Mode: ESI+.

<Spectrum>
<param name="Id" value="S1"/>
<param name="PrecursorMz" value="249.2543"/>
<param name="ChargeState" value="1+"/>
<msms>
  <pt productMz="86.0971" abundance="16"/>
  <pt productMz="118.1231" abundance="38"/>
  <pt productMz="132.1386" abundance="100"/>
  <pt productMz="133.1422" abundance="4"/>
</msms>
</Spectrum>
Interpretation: Low-mass fragments fit 132.1386 C7H18NO+, 118.1231 C6H16NO+. No formula scored well. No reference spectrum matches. Eluted at 1058 s.

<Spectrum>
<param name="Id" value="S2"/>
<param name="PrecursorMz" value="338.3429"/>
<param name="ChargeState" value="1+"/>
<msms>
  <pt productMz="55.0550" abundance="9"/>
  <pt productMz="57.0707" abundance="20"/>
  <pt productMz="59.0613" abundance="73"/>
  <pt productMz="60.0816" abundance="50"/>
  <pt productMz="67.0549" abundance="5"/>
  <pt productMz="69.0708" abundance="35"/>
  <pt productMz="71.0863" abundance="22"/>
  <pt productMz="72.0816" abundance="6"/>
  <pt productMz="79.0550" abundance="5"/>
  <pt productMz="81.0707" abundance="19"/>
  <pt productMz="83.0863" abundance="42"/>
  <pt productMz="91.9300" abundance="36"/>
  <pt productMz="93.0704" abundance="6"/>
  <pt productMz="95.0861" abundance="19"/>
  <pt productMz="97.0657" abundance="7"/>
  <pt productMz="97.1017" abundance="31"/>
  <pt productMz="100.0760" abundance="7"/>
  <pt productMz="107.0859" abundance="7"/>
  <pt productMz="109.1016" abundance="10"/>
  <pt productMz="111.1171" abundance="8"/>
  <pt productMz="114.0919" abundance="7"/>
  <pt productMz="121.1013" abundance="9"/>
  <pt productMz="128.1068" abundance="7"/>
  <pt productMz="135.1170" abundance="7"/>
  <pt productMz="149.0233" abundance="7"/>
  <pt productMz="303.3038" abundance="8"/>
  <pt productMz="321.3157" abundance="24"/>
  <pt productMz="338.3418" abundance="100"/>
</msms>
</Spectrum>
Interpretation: Ion C22H44NO+, likely [M+H]+ of C22H43NO; structure open. (p = 0.81). Eluted at 1055 s.
Annotated peaks: 55.0550 C4H7+; 57.0707 C4H9+; 60.0816 C3H10N+; 67.0549 C5H7+; 69.0708 C5H9+; 71.0863 C5H11+; 72.0816 C4H10N+; 79.0550 C6H7+; 81.0707 C6H9+; 83.0863 C6H11+; 93.0704 C7H9+; 95.0861 C7H11+; 97.0657 C6H9O+; 97.1017 C7H13+; 100.0760 C5H10NO+; 107.0859 C8H11+; 109.1016 C8H13+; 111.1171 C8H15+; 114.0919 C6H12NO+; 121.1013 C9H13+; 128.1068 C7H14NO+; 135.1170 C10H15+; 321.3157 C22H41O+ loss of NH3; 338.3418 C22H44NO+ (precursor)

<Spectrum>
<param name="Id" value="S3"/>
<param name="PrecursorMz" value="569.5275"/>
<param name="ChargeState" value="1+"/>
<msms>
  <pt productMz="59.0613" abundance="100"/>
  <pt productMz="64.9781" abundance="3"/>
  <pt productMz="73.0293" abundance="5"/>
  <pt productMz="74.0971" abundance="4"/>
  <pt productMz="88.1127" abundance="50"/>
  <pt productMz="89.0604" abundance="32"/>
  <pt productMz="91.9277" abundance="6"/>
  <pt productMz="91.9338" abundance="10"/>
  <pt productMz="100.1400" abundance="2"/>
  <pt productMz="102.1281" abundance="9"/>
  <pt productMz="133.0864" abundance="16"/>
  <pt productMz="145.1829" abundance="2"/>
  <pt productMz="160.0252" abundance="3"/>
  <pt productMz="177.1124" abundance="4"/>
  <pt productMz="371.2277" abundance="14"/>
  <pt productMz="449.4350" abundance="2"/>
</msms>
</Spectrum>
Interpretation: Low-mass fragments fit 102.1281 C6H16N+, 89.0604 C4H9O2+, 88.1127 C5H14N+, 59.0613 C2H7N2+. Commonly read as 89.0604 (polyethylene glycol unit), though other structures fit. No formula scored well. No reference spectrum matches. Eluted at 1052 s.

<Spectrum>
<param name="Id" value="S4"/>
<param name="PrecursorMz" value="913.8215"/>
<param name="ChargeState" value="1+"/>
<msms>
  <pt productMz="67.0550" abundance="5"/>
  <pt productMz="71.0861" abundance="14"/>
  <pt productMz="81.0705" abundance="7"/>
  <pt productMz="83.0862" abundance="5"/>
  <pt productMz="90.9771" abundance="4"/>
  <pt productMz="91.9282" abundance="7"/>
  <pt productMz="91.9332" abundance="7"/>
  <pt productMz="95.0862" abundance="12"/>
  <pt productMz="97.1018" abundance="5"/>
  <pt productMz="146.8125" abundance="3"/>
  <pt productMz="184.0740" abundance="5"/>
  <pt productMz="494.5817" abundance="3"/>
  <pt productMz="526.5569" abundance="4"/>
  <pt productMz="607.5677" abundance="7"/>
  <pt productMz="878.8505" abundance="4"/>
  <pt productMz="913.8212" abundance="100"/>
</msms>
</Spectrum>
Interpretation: Low-mass fragments fit 97.1018 C7H13+, 95.0862 C7H11+, 83.0862 C6H11+, 81.0705 C6H9+, 71.0861 C5H11+, 67.0550 C5H7+. No formula scored well. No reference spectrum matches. Eluted at 1057 s.

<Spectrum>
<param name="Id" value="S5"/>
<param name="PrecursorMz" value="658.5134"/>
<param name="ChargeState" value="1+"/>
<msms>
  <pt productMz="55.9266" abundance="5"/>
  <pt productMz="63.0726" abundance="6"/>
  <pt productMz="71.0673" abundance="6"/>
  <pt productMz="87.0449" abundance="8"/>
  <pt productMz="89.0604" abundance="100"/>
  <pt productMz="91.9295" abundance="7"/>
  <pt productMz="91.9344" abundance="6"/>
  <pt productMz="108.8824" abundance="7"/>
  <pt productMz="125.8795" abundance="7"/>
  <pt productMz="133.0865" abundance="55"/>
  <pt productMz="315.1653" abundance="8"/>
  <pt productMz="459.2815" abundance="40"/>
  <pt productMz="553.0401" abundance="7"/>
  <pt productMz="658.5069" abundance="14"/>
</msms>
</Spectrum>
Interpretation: Ion C33H72NO11+, likely [M+NH4]+ of C33H68O11; structure open. Likely class: Organooxygen compounds. (p = 0.75). Eluted at 1057 s.
Structure candidates for C33H68O11 [M+NH4]+, most likely first: C13-Alcohol-10-ethoxylate, CCCCCCCCCCCCCOCCOCCOCCOCCOCCOCCOCCOCCOCCOCCO 0.14; CCCCCCCCCCCC(C)OCCOCCOCCOCCOCCOCCOCCOCCOCCOCCO 0.14; CC(C)CCCCCCCCCCOCCOCCOCCOCCOCCOCCOCCOCCOCCOCCO 0.05; something else 0.67
Annotated peaks: 87.0449 C4H7O2+; 89.0604 C4H9O2+; 133.0865 C6H13O3+; 315.1653 C12H27O9+; 459.2815 C20H43O11+ loss of C13H29N; 658.5069 C33H72NO11+ (precursor)

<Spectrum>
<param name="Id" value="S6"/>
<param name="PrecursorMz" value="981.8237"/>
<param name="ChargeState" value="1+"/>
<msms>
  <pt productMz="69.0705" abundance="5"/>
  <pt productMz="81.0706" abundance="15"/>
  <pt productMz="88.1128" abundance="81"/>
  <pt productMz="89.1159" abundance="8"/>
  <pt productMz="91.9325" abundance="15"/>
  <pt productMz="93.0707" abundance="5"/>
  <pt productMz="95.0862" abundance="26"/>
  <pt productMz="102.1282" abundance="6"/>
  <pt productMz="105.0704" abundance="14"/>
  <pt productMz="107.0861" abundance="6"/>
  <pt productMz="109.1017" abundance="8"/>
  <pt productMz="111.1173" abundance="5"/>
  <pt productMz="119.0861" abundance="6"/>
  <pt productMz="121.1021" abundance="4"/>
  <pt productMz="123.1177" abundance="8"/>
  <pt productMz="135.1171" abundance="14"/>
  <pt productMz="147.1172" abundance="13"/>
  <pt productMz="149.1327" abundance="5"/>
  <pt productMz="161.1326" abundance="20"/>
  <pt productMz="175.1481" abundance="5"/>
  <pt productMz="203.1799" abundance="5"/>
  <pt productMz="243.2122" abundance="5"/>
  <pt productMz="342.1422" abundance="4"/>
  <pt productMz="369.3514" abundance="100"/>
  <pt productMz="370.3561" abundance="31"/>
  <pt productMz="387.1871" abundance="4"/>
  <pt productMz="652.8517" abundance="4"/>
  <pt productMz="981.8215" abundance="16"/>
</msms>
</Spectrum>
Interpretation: Tentative composition C61H114KO6+. Eluted at 1060 s.
Annotated peaks: 69.0705 C5H9+; 81.0706 C6H9+; 93.0707 C7H9+; 95.0862 C7H11+; 105.0704 C8H9+; 107.0861 C8H11+; 109.1017 C8H13+; 111.1173 C8H15+; 119.0861 C9H11+; 123.1177 C9H15+; 135.1171 C10H15+; 147.1172 C11H15+; 149.1327 C11H17+; 161.1326 C12H17+; 175.1481 C13H19+; 203.1799 C15H23+; 243.2122 C18H27+; 369.3514 C27H45+; 981.8215 C61H114KO6+ (precursor)

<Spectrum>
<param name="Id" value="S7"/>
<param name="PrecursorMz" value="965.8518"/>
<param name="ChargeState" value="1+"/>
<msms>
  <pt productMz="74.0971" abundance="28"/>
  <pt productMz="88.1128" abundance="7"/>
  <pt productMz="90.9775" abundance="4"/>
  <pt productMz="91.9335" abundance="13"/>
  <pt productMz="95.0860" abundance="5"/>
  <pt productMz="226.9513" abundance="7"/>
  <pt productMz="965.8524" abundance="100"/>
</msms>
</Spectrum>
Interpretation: Ion formula C61H114NaO6+; adduct and structure open. This ion alone may not settle the call. Eluted at 1061 s.

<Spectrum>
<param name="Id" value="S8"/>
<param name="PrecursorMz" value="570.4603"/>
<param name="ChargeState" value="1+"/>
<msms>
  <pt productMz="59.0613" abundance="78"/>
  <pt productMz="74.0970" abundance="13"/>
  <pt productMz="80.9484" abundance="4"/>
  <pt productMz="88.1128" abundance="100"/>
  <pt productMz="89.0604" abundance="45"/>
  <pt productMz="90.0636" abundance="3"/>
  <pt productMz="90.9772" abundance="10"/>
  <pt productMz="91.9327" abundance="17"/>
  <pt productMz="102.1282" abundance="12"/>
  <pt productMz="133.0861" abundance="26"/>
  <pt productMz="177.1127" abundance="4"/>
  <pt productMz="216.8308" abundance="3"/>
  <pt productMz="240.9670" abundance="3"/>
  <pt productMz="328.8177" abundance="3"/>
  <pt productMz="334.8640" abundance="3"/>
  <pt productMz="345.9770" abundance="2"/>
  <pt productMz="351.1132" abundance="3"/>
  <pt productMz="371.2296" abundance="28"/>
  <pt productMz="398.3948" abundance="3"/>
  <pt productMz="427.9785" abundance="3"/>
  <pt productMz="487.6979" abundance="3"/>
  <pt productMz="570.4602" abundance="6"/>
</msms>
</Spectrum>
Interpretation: Low-mass fragments fit 102.1282 C6H16N+, 89.0604 C4H9O2+, 88.1128 C5H14N+, 74.0970 C4H12N+, 59.0613 C2H7N2+. Commonly read as 89.0604 (polyethylene glycol unit), though other structures fit. No formula scored well. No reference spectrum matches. Eluted at 1057 s.

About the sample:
Organism or sample type: Homo sapiens
MS platform: Q-Exactive
Preparation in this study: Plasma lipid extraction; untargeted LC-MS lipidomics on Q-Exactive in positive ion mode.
Method: positive mode LC-MS, Q-Exactive
Clinical group: early-stage lung cancer
Material: plasma
Project: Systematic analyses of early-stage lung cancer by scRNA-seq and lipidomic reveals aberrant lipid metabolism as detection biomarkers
